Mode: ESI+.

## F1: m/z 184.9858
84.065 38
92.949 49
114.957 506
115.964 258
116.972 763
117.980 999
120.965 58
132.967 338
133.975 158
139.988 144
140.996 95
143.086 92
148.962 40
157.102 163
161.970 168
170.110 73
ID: Reads as inorganic or metal-containing ion. Estimated probability 0.80. Retention 9.7 min.

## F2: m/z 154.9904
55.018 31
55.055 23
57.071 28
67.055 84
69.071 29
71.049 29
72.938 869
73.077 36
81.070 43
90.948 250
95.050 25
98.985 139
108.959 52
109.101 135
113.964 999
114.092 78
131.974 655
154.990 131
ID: Reads as iron adduct ion (FeC4H7N2O+). Estimated probability 0.95. Retention 9.9 min.

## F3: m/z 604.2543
57.034 113 C3H5O+
67.055 156 C5H7+
69.034 80 C4H5O+
69.071 73 C5H9+
79.055 92 C6H7+
81.071 100 C6H9+
91.055 93 C7H7+
93.070 319 C7H9+
95.050 121 C6H7O+
95.086 950 C7H11+
97.065 89 C6H9O+
105.070 147 C8H9+
107.086 710 C8H11+
109.065 324 C7H9O+
109.102 270 C8H13+
111.081 234 C7H11O+
119.086 133 C9H11+
121.065 221 C8H9O+
121.102 117 C9H13+
123.081 886 C8H11O+
133.101 98 C10H13+
135.081 330 C9H11O+
137.096 164 C9H13O+
145.101 148 C11H13+
151.075 999 C9H11O2+
151.112 66 C10H15O+
153.091 96 C9H13O2+
161.096 216 C11H13O+
163.112 157 C11H15O+
173.097 68 C12H13O+
179.107 329 C11H15O2+
191.107 65 C12H15O2+
257.044 83 C14H9O5+
270.076 92 C15H12NO4+
272.055 228 C14H10NO5+
273.063 72
ID: Ion formula probably C34H38NO9+. Estimated probability 0.59. Retention 10.0 min.
Candidates for C34H41NO11 [M+H-2H2O]+, with the chance of each: Demethyl-desacetyl-rifamycin S, CC1=CC=CC(C)C(O)C(C)C(O)C(C)C(O)C(C)C(O)C=COC2(C)Oc3c(C)c(O)c4c(c3C2=O)C(=O)C=C(NC1=O)C4=O, p=0.10; something else, p=0.90

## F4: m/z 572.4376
57.071 252 C4H9+
71.086 295 C5H11+
73.066 58 C4H9O+
74.097 75
85.101 243 C6H13+
87.044 56 C4H7O2+
89.060 999 C4H9O2+
117.092 45 C6H13O2+
133.086 360 C6H13O3+
177.112 97 C8H17O4+
180.903 46
274.703 45
318.078 48
515.702 48
569.898 47
ID: [M+NH4]+ of C28H58O10; a weak lead is CCCCCCCCCCOCCOCCOCCOCCOCCOCCOCCOCCOCCO or something close to it. Likely class: Organooxygen compounds. Estimated probability 0.52. Retention 9.9 min.
Candidates for C28H58O10 [M+NH4]+, with the chance of each: CCCCCCCCCCOCCOCCOCCOCCOCCOCCOCCOCCOCCO, p=0.52; CC(C)CCCCCCCOCCOCCOCCOCCOCCOCCOCCOCCOCCO, p=0.04; something else, p=0.44

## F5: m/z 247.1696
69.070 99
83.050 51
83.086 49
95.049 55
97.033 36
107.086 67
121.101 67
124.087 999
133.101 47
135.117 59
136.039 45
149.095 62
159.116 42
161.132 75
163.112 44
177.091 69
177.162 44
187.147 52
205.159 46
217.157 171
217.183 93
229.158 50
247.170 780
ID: The ion is C16H23O2+. Retention 9.9 min.

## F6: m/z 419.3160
57.071 423 C4H9+
71.086 999 C5H11+
85.102 444 C6H13+
95.049 83 C6H7O+
149.024 740 C8H5O3+
328.276 59
370.345 53
ID: C26H43O4+; most likely C26H42O4 as [M+H]+. No structure assigned. Likely class: Benzene and substituted derivatives. Estimated probability 0.97. Retention 9.7 min.
Candidates for C26H42O4 [M+H]+, with the chance of each: Diisononyl phthalate, CC(C)CCCCCCOC(=O)c1ccccc1C(=O)OCCCCCCC(C)C, p=0.30; Bis(3,5,5-trimethylhexyl) phthalate, CC(CCOC(=O)c1ccccc1C(=O)OCCC(C)CC(C)(C)C)CC(C)(C)C, p=0.05; bis(2,4-dimethylheptyl) benzene-1,2-dicarboxylate, CCCC(C)CC(C)COC(=O)c1ccccc1C(=O)OCC(C)CC(C)CCC, p=0.03; something else, p=0.62

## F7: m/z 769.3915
57.071 67 C4H9+
67.055 75 C5H7+
69.071 91 C5H9+
74.097 475 C4H12N+
79.055 73 C6H7+
91.054 75 C7H7+
93.070 178 C7H9+
95.050 146 C6H7O+
95.086 584 C7H11+
105.070 93 C8H9+
107.086 397 C8H11+
109.065 211 C7H9O+
109.101 136 C8H13+
111.081 240 C7H11O+
119.086 127 C9H11+
121.065 110 C8H9O+
121.101 116 C9H13+
123.081 514 C8H11O+
133.102 73 C10H13+
135.080 164 C9H11O+
137.096 118 C9H13O+
145.101 118 C11H13+
147.117 72 C11H15+
151.075 999 C9H11O2+
153.091 96 C9H13O2+
161.096 177 C11H13O+
163.112 293 C11H15O+
173.097 90 C12H13O+
175.111 99 C12H15O+
179.107 230 C11H15O2+
191.107 119 C12H15O2+
272.056 266 C14H10NO5+
273.062 63
274.069 79
394.128 150 C22H20NO6+
481.172 65 C23H29O11+
ID: [M+H]+ of C41H56N2O12; a weak lead is CCCNCc1c2c(O)c3c(O)c(C)c4c(c3c1O)C(=O)C(C)(OC=CC(OC)C(C)C(OC(C)=O)C(C)C(O)C(C)C(O)C(C)C=CC=C(C)C(=O)N2)O4 or something close to it. Estimated probability 0.52. Retention 9.9 min.
Candidates for C41H56N2O12 [M+H]+, with the chance of each: CCN(CC)C(=O)COc1cc2c(O)c3c(O)c(C)c4c(c13)C(=O)C(C)(OC=CC(OC)C(C)C(O)C(C)C(O)C(C)C(O)C(C)C=CC=C(C)C(=O)N2)O4, p=0.29; CCCNCc1c2c(O)c3c(O)c(C)c4c(c3c1O)C(=O)C(C)(OC=CC(OC)C(C)C(OC(C)=O)C(C)C(O)C(C)C(O)C(C)C=CC=C(C)C(=O)N2)O4, p=0.07; something else, p=0.64

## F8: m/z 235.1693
57.071 308 C4H9+
123.044 17 C7H7O2+
179.107 335 C11H15O2+ (C4H8 lost)
217.195 7
219.138 11
235.169 999 C15H23O2+ (precursor)
ID: [M+H]+ of C15H22O2; best candidate, uncertain: 3,5-Ditert-butyl-4-hydroxybenzaldehyde, CC(C)(C)c1cc(C=O)cc(C(C)(C)C)c1O. Estimated probability 0.59. Retention 10.0 min.
Candidates for C15H22O2 [M+H]+, with the chance of each: 3,5-Ditert-butyl-4-hydroxybenzaldehyde, CC(C)(C)c1cc(C=O)cc(C(C)(C)C)c1O, p=0.59; 3,5-Di-tert-butylsalicylaldehyde, CC(C)(C)c1cc(C=O)c(O)c(C(C)(C)C)c1, p=0.06; something else, p=0.35

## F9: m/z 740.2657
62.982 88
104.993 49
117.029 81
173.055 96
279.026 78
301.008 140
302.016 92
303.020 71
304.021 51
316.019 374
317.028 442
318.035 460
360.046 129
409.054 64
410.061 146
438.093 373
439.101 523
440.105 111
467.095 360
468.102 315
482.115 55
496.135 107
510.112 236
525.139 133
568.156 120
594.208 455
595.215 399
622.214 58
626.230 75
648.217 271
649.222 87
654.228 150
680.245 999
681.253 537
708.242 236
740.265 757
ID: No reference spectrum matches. No confident formula. Precursor loses CH4O to 708.242, C2H4O2 to 680.245, C6H10O4 to 594.208. Retention 10.0 min.

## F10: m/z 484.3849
57.071 264 C4H9+
71.086 280 C5H11+
73.065 76 C4H9O+
74.097 126
83.086 43 C6H11+
85.102 256 C6H13+
87.044 37
89.060 999 C4H9O2+
99.117 38
117.091 36
133.086 329 C6H13O3+
141.163 28
177.112 73 C8H17O4+
185.190 31
218.957 36
ID: [M+NH4]+ of C24H50O8; a weak lead is CCCCCCCCCCOCCOCCOCCOCCOCCOCCOCCO or something close to it. Likely class: Organooxygen compounds. Estimated probability 0.67. Retention 9.9 min.
Candidates for C24H50O8 [M+NH4]+, with the chance of each: CCCCCCCCCCOCCOCCOCCOCCOCCOCCOCCO, p=0.67; something else, p=0.33

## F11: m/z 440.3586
57.071 269 C4H9+
71.086 274 C5H11+
73.065 54 C4H9O+
74.097 88
83.086 34
84.045 21
85.102 262 C6H13+
89.060 999 C4H9O2+
99.117 24
107.070 24
117.091 31
133.086 338 C6H13O3+
141.164 32
177.112 55 C8H17O4+
219.984 63
225.926 22
229.215 24
283.175 35
ID: [M+NH4]+ of C22H46O7; a weak lead is CCCCCCCCCCOCCOCCOCCOCCOCCOCCO or something close to it. Likely class: Organooxygen compounds. Estimated probability 0.63. Retention 9.9 min.
Candidates for C22H46O7 [M+NH4]+, with the chance of each: CCCCCCCCCCOCCOCCOCCOCCOCCOCCO, p=0.63; CC(C)CCCCCCCOCCOCCOCCOCCOCCOCCO, p=0.06; something else, p=0.31

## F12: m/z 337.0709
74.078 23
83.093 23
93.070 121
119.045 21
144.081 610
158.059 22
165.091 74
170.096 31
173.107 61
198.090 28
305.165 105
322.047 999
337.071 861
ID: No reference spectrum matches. No confident formula. Low-mass fragments fit 173.107 C11H13N2+, 165.091 C10H13O2+, 144.081 C10H10N+, 93.070 C7H9+. Retention 9.7 min.

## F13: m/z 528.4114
57.071 233 C4H9+
71.086 273 C5H11+
73.065 91 C4H9O+
74.097 24
83.086 42 C6H11+
85.102 287 C6H13+
87.045 33
89.060 999 C4H9O2+
99.117 35
117.092 44 C6H13O2+
130.086 23
133.086 336 C6H13O3+
177.112 80 C8H17O4+
185.189 29
229.217 21
ID: Likely CCCCCCCCCCOCCOCCOCCOCCOCCOCCOCCOCCO or a close isomer (C26H54O9, [M+NH4]+). Likely class: Organooxygen compounds. Estimated probability 0.71. Retention 9.9 min.
Candidates for C26H54O9 [M+NH4]+, with the chance of each: CCCCCCCCCCOCCOCCOCCOCCOCCOCCOCCOCCO, p=0.71; something else, p=0.29

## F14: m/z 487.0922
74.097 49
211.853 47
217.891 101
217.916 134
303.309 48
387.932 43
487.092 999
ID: Reads as inorganic or metal-containing ion. Estimated probability 0.65. Retention 10.0 min.

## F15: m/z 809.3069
69.034 110 C4H5O+
75.045 52 C3H7O2+
79.055 93 C6H7+
83.050 94 C5H7O+
95.086 41 C7H11+
101.060 32
105.070 35
107.086 268 C8H11+
109.065 31
111.081 37
115.075 33
119.086 39
125.060 374 C7H9O2+
135.117 46 C10H15+
140.112 28
143.071 31
145.102 65 C11H13+
147.117 148 C11H15+
159.118 50 C12H15+
163.112 101 C11H15O+
165.129 36
171.118 38
185.133 94 C14H17+
187.149 128 C14H19+
197.133 37
199.149 92 C15H19+
201.163 44 C15H21+
203.143 41 C14H19O+
232.977 999 C9H7Cl2O3+
233.003 40
239.179 34
257.191 48 C18H25O+
287.165 48 C18H23O3+
370.044 28
393.050 75 C16H19Cl2O7+
556.678 28
ID: [M+H]+ of C41H54Cl2O12; a weak lead is CCc1c(Cl)c(O)c(Cl)c(O)c1C(=O)OC1C(C)OC(OCC2=CC=CCC(O)C(C)=CC(CC)C=C(C)C=C(C)C3CC(OC2=O)C(C)O3)C(OC)C1O or something close to it. Estimated probability 0.51. Retention 9.8 min.
Candidates, with the chance of each: CCc1c(Cl)c(O)c(Cl)c(O)c1C(=O)OC1C(C)OC(OCC2=CC=CCC(O)C(C)=CC(CC)C(O)C(C)=CC(C)=CCC(C(C)O)OC2=O)C(OC)C1O as [M+H-H2O]+, p=0.30; CCc1c(Cl)c(O)c(Cl)c(O)c1C(=O)OC1C(C)OC(OCC2=CC=CCC(O)C(C)=CC(CC)C=C(C)C=C(C)C3CC(OC2=O)C(C)O3)C(OC)C1O as [M+H]+, p=0.10; something else, p=0.60

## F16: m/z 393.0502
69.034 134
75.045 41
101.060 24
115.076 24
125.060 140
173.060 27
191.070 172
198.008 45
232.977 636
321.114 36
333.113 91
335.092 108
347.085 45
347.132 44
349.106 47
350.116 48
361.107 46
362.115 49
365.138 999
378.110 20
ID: Ion formula probably C16H19Cl2O7+. This scan alone may not settle the call. Retention 9.8 min.

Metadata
Mass spectrometer: Q Exactive HF
Preparation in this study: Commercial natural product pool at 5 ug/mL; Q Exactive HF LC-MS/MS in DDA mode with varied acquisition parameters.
Sample: dose: 5 ug/mL; method: DDA, isotope exclusion on; material: commercial natural products pool
Project: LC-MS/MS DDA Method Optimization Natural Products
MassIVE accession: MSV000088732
